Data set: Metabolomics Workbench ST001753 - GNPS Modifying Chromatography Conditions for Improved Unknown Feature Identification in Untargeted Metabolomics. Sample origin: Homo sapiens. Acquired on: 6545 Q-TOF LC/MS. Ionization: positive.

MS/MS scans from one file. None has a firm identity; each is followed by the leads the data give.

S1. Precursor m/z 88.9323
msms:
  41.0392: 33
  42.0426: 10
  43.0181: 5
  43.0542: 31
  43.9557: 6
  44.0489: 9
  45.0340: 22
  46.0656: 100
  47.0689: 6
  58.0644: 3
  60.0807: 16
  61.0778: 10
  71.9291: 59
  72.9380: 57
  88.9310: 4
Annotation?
Likely iron adduct ion: FeHO2+. (p = 0.97)

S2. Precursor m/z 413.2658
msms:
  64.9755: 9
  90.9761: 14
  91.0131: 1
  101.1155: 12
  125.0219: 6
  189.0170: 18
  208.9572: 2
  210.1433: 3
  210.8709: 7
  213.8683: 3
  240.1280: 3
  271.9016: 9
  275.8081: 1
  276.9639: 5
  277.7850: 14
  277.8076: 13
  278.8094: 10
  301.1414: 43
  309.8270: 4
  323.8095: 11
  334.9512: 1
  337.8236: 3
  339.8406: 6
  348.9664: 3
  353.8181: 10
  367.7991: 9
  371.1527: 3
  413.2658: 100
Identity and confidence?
Ion formula probably C24H38NaO4+.

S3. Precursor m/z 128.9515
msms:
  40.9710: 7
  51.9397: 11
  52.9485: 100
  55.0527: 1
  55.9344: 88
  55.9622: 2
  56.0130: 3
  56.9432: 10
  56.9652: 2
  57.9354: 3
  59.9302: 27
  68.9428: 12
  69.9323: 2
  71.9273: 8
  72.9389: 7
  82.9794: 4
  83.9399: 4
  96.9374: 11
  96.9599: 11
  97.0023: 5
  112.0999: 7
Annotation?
Reads as inorganic or metal-containing ion. (p = 0.80)

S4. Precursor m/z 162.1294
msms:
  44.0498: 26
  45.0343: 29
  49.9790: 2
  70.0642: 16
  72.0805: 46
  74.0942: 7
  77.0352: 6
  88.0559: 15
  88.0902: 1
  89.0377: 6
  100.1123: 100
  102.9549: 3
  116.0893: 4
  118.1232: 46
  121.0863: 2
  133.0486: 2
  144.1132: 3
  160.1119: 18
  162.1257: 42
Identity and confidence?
Low-mass fragments fit 160.1119 C11H14N+, 100.1123 C6H14N+, 72.0805 C4H10N+, 44.0498 C2H6N+.

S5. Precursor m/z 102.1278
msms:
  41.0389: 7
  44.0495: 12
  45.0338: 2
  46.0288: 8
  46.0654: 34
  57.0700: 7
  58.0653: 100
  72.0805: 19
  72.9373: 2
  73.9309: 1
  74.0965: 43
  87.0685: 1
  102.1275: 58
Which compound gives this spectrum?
Likely Triethylamine, CCN(CC)CC (C6H15N, [M+H]+). (p = 0.80).
Peaks: 41.0389: C3H5+ (C3H11N lost); 44.0495: C2H6N+ (C4H10 lost); 46.0654: C2H8N+ (C4H8 lost); 57.0700: C4H9+ (C2H7N lost); 58.0653: C3H8N+ (C3H8 lost); 72.0805: C4H10N+ (C2H6 lost); 74.0965: C4H12N+ (C2H4 lost); 102.1275: C6H16N+ precursor
Chance of each structure for C6H15N [M+H]+: Triethylamine, CCN(CC)CC (0.80); other (0.20)

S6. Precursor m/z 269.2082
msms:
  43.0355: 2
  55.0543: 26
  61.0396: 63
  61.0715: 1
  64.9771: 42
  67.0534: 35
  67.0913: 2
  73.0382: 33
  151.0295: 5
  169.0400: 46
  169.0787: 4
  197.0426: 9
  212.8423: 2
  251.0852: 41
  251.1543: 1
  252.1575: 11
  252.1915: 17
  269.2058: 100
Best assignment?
Low-mass fragments fit 67.0534 C5H7+, 55.0543 C4H7+.

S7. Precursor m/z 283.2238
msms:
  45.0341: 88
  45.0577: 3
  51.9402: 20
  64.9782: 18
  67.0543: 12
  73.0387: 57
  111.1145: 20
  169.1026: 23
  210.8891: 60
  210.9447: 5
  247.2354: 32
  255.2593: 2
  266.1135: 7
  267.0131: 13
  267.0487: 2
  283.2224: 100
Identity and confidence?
Low-mass fragments fit 73.0387 C2H5N2O+, 67.0543 C5H7+, 45.0341 C2H5O+.

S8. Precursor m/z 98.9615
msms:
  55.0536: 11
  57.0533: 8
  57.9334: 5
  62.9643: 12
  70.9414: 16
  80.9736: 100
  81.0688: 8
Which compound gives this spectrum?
Reads as inorganic or metal-containing ion. (p = 0.80)

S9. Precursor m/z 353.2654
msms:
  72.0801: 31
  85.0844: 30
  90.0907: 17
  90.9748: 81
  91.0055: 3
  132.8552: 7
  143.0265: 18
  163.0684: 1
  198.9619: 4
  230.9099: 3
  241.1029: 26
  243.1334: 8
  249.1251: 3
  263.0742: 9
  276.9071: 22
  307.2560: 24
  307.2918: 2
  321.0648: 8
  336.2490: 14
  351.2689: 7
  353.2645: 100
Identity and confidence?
Low-mass fragments fit 90.0907 C4H12NO+, 72.0801 C4H10N+.

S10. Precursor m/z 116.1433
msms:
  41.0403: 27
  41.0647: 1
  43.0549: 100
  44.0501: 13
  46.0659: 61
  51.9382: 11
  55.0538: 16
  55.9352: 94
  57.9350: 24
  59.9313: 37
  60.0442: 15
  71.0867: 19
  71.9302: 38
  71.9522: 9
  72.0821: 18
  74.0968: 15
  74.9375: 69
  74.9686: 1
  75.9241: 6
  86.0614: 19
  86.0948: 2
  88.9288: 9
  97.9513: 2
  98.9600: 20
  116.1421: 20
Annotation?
C7H18N+; most likely C7H17N as [M+H]+. No structure assigned. Some main peaks are unassigned, so the spectrum may be mixed.

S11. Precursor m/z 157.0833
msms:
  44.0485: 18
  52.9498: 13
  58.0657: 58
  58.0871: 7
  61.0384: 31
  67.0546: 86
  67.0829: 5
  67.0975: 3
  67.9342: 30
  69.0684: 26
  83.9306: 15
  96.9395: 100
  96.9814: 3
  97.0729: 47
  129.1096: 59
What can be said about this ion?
No confident match or formula.

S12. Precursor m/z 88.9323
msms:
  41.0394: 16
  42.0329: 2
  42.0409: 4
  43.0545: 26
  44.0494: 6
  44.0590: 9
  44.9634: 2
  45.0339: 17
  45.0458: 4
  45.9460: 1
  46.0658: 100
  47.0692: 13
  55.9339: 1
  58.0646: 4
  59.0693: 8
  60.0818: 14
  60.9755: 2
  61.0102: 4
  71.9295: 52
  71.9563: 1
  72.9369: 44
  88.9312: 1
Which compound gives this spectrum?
Likely iron adduct ion: FeHO2+. (p = 0.97)

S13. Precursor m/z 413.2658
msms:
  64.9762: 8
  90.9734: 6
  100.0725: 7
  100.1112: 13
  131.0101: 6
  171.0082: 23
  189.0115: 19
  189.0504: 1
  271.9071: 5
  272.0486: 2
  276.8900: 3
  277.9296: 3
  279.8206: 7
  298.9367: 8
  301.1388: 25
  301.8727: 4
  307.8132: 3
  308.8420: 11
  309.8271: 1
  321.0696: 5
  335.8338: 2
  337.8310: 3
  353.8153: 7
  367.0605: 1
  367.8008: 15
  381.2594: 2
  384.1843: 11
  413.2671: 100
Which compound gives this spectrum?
[M+Na]+ of C24H38O4; a weak lead is Diisooctyl phthalate, CC(C)CCCCCOC(=O)c1ccccc1C(=O)OCCCCCC(C)C or something close to it.

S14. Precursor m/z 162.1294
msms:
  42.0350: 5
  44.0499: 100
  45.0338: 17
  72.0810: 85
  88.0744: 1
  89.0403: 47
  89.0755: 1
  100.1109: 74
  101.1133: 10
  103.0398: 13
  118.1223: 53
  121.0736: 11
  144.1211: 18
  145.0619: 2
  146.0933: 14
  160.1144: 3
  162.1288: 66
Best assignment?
Low-mass fragments fit 100.1109 C6H14N+, 72.0810 C4H10N+, 44.0499 C2H6N+.

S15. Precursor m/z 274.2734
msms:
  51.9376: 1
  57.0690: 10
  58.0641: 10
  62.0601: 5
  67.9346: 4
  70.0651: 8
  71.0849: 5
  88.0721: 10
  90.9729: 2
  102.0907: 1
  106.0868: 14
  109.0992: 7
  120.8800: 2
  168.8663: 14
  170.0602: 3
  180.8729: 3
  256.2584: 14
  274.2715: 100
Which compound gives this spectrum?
[M+H]+ of C16H35NO2; a weak lead is Lauryldiethanolamine, CCCCCCCCCCCCN(CCO)CCO or something close to it.
